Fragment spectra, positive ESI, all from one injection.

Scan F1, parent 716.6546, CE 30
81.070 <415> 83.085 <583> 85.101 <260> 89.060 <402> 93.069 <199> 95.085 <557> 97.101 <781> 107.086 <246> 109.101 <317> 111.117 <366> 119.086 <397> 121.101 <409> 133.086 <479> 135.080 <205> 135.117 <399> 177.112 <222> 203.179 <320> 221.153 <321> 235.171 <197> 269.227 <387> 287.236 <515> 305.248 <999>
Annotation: Best ion formula, uncertain: C46H86NO4+. RT = 19.8 min.
Structure candidates for C46H82O4 [M+NH4]+, most likely first: CCCCCC=CCC=CCC=CCC=CCCCC(=O)OC(CCCCCCCCCCCCCCCCC)CCCCCCCC(=O)O (in silico): 0.11; 10-[(Z)-hexacos-15-enoyl]oxyicosa-11,14,17-trienoic acid, CCC=CCC=CCC=CC(CCCCCCCCC(=O)O)OC(=O)CCCCCCCCCCCCCC=CCCCCCCCCCC: 0.04; something else: 0.85

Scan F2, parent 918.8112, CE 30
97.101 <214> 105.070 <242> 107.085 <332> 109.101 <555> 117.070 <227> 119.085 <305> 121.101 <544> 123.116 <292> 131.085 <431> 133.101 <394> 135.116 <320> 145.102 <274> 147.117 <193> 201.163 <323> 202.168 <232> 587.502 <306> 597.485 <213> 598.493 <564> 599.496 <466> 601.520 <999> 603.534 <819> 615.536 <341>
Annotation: Best ion formula, uncertain: C57H108NO7+. RT = 19.8 min

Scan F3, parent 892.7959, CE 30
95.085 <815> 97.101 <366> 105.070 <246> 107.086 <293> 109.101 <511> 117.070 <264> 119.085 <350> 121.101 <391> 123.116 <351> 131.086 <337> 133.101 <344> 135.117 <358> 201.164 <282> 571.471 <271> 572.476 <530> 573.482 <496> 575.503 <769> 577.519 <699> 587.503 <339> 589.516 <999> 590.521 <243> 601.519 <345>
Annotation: Composition C55H106NO7+; not identified further. RT = 19.9 min

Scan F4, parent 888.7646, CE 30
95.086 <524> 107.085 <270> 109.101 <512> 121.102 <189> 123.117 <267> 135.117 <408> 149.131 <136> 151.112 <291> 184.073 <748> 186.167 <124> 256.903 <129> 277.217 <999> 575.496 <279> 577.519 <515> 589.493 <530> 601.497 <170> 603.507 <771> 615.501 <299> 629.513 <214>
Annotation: Fragments with one fitting formula: 135.117 C10H15+, 123.117 C9H15+, 109.101 C8H13+, 107.085 C8H11+, 95.086 C7H11+. No formula scored well. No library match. RT = 19.9 min

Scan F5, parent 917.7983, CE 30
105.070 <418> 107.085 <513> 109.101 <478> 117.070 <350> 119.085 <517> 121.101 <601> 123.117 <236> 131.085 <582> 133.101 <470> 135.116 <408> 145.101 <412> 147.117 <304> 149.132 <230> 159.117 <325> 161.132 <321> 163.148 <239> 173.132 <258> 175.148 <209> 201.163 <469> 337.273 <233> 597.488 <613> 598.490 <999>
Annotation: Best ion formula, uncertain: C57H106NO7+. What was isolated is the M+1 isotope of that ion. The spectrum may be mixed. RT = 19.9 min

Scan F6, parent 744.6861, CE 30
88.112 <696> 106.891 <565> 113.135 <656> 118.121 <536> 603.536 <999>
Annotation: Best ion formula, uncertain: C48H90NO4+. RT = 19.9 min

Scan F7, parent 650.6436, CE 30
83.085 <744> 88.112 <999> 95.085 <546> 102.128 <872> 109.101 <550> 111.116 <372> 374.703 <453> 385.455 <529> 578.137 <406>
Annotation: Best ion formula, uncertain: C42H84NO3+. RT = 19.9 min

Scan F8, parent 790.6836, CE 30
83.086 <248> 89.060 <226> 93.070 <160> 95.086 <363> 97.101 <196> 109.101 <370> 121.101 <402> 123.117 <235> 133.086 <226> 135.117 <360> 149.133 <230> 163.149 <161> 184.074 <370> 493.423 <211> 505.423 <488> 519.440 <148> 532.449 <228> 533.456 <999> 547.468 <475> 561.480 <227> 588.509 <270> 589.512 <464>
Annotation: Fragments with one fitting formula: 123.117 C9H15+, 121.101 C9H13+, 109.101 C8H13+, 95.086 C7H11+, 83.086 C6H11+. No formula scored well. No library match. RT = 19.9 min

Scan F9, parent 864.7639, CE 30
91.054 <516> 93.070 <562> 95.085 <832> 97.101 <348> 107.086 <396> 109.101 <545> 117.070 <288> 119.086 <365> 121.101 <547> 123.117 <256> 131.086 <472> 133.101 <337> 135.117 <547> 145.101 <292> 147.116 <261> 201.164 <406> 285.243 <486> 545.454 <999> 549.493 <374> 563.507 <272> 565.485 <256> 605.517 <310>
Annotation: Composition C53H102NO7+; not identified further. A better scan would help confirm this. The spectrum may be mixed. RT = 19.9 min

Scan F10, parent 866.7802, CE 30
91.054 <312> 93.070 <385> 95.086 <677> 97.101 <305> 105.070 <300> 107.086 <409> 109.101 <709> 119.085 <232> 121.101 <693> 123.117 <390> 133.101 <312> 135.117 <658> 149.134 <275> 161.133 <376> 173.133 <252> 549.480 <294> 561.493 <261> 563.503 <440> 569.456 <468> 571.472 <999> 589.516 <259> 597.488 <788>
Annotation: Best ion formula, uncertain: C53H104NO7+. This spectrum alone may not be enough to confirm it. The spectrum may be mixed. RT = 19.9 min

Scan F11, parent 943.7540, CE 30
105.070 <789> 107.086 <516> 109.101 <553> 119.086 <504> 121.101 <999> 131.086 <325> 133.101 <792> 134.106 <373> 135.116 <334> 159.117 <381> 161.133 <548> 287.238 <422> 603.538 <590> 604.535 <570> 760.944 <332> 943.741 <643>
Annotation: Best ion formula, uncertain: C61H100NO6+. The spectrum may be mixed. RT = 19.9 min

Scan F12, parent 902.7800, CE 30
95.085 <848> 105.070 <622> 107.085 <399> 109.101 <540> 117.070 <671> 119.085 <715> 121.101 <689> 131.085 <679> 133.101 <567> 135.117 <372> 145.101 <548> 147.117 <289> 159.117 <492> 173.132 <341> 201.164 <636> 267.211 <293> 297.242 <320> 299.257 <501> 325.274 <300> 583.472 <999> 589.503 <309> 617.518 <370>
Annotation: Composition C56H104NO7+; not identified further. A better scan would help confirm this. The spectrum may be mixed. RT = 19.9 min

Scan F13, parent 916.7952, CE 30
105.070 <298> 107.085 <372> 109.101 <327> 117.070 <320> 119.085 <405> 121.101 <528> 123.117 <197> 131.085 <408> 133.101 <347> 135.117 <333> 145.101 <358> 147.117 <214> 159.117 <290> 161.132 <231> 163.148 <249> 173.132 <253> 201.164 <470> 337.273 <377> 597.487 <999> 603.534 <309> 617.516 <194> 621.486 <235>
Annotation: Best ion formula, uncertain: C57H106NO7+. The spectrum may be mixed. RT = 19.9 min

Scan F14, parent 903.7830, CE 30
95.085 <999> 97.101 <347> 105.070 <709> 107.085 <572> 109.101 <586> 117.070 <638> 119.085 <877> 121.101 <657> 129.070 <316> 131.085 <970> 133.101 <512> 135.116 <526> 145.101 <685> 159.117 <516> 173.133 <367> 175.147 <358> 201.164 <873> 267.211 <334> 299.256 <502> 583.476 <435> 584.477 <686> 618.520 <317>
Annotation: Best ion formula, uncertain: C56H104NO7+. The spectrum may be mixed. RT = 19.9 min

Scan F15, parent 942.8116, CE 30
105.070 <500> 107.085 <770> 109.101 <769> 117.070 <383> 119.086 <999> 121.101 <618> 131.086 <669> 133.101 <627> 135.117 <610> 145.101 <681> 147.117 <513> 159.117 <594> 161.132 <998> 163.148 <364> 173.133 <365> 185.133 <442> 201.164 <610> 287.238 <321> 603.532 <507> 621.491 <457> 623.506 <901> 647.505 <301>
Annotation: Best ion formula, uncertain: C59H108NO7+. The spectrum may be mixed. RT = 19.9 min

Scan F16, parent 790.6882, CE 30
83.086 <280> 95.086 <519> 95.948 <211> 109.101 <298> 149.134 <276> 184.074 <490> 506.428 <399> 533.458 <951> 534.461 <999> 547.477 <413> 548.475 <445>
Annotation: Fragments with one fitting formula: 109.101 C8H13+, 95.086 C7H11+, 83.086 C6H11+. No formula scored well. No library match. RT = 19.9 min

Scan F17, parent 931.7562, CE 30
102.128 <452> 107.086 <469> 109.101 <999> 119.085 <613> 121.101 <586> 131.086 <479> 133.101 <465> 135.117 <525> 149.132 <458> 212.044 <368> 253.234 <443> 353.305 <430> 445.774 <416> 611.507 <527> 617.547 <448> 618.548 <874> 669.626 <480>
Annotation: Best ion formula, uncertain: C60H100NO6+. What was isolated is the M+1 isotope of that ion. The spectrum may be mixed. RT = 19.9 min

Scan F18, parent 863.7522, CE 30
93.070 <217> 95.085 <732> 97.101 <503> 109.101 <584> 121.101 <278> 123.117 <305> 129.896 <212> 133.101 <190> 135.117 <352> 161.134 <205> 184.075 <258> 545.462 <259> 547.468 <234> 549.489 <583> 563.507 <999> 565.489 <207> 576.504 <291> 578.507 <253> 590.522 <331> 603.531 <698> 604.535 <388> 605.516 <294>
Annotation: Best ion formula, uncertain: C53H100NO7+. What was isolated is the M+1 isotope of that ion. RT = 19.9 min

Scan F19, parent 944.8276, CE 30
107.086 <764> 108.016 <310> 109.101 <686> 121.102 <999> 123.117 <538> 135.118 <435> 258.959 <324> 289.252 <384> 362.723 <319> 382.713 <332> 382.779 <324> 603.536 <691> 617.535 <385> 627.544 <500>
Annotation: Best ion formula, uncertain: C59H110NO7+. The spectrum may be mixed. RT = 19.9 min

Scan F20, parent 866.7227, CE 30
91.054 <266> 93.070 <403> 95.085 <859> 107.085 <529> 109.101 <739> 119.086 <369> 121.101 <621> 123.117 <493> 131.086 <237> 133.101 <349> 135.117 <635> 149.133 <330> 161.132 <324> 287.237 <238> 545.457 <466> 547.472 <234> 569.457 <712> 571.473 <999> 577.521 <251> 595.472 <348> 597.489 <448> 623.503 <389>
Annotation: Composition C55H96NO6+; not identified further. Class: Glycerolipids. RT = 19.9 min

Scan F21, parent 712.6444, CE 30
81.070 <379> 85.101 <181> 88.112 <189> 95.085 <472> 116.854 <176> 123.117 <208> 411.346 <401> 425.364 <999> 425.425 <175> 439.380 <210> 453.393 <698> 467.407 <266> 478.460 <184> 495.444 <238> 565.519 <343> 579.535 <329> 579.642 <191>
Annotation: Composition C43H86NO6+; not identified further. Class: Glycerolipids. RT = 19.9 min

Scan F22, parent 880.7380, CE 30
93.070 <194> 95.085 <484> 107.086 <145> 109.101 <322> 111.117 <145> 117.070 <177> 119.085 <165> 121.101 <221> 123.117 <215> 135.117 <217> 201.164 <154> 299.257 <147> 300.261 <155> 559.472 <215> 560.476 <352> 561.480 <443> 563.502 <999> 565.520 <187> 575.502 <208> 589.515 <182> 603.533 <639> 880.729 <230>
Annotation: Best ion formula, uncertain: C54H99NNaO6+. This ion alone may not settle the call. RT = 19.9 min

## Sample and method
Species: Caenorhabditis elegans
Acquired on: Thermo Orbitrap ID-X Tribrid
Genotype: wild type
Method: positive mode lipidomics, C18
Material: whole worms (day 1 adults)
Medium: NGM plates with OP50, 51 mM NaCl
Time: day 1 adult
This injection: sample source: C.Elegans tissue
Dataset: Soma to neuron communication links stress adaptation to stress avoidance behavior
